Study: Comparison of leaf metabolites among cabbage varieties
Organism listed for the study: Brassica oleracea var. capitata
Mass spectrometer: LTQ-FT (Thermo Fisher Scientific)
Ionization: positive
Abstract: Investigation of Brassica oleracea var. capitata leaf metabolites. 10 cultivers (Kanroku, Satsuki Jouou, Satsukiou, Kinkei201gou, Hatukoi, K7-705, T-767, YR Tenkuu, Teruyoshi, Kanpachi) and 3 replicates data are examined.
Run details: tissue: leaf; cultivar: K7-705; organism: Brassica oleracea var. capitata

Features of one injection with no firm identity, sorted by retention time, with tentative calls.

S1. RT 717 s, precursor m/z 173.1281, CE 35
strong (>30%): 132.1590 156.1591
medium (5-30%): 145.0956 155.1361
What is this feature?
Ion formula C8H17N2O2+; adduct and structure open. This scan alone may not settle the call. Much of the strong signal is not assigned to this ion.

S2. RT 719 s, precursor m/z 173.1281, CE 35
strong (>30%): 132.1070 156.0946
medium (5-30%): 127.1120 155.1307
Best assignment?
Ion formula C8H17N2O2+; adduct and structure open. This scan alone may not settle the call. Much of the strong signal is not assigned to this ion.

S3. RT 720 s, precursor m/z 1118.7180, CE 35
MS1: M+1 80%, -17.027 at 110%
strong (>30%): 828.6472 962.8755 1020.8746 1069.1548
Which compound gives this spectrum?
Tentative composition C60H96N9O11+. This ion alone may not settle the call. Much of the strong signal is not assigned to this ion.

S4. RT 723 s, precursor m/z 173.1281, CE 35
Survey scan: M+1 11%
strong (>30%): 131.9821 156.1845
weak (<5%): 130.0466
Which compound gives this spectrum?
Ion formula C8H17N2O2+; adduct and structure open. This scan alone may not settle the call. Much of the strong signal is not assigned to this ion.

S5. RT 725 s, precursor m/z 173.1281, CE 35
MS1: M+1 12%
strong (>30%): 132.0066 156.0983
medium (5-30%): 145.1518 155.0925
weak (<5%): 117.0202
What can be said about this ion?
Ion formula C8H17N2O2+; adduct and structure open. This scan alone may not settle the call.

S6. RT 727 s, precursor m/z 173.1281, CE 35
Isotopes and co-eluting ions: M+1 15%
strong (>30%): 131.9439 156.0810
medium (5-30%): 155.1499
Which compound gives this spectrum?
Tentative composition C8H17N2O2+. This scan alone may not settle the call. Much of the strong signal is not assigned to this ion.

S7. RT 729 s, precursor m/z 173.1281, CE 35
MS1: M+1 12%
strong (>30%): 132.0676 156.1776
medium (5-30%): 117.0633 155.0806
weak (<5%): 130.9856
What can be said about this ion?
Ion formula C8H17N2O2+; adduct and structure open. This scan alone may not settle the call. Much of the strong signal is not assigned to this ion.

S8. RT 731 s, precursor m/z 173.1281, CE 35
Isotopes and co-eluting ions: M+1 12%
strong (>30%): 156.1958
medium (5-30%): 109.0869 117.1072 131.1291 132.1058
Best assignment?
Tentative composition C8H17N2O2+. This scan alone may not settle the call. Much of the strong signal is not assigned to this ion.
